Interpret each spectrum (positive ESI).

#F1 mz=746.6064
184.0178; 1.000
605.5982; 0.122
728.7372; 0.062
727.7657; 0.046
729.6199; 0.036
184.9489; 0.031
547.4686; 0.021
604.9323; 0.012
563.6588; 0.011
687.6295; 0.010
Best ion formula, uncertain: C42H85NO7P+. This scan alone may not settle the call. Some main peaks are unassigned, so the spectrum may be mixed. Eluted at 69.5 min.

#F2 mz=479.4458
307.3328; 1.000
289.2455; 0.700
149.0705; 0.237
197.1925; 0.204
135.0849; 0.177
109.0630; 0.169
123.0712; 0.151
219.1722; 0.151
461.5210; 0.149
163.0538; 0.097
Best ion formula, uncertain: C31H59O3+. This scan alone may not settle the call. Some main peaks are unassigned, so the spectrum may be mixed. Eluted at 69.6 min.

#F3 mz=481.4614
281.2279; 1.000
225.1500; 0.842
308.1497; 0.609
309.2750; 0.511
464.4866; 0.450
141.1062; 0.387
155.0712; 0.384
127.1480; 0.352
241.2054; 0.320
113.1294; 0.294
Small ions: 127.1480 C9H19+. Eluted at 69.6 min.

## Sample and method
Source: Homo sapiens
Instrument: LTQ Orbitrap Velos
Preparation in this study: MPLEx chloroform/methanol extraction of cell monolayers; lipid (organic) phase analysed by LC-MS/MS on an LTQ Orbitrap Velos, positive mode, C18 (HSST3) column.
Strain: Calu-3
Method: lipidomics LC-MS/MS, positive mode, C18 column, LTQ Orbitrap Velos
Material: cultured lung cells, lipid extract
Extract: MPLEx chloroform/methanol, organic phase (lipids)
Time: 36 h
Treatment: pandemic H1N1 influenza virus (Cal04)
Dataset: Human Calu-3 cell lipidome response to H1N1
Tags: omics, lipidomics, H7N9
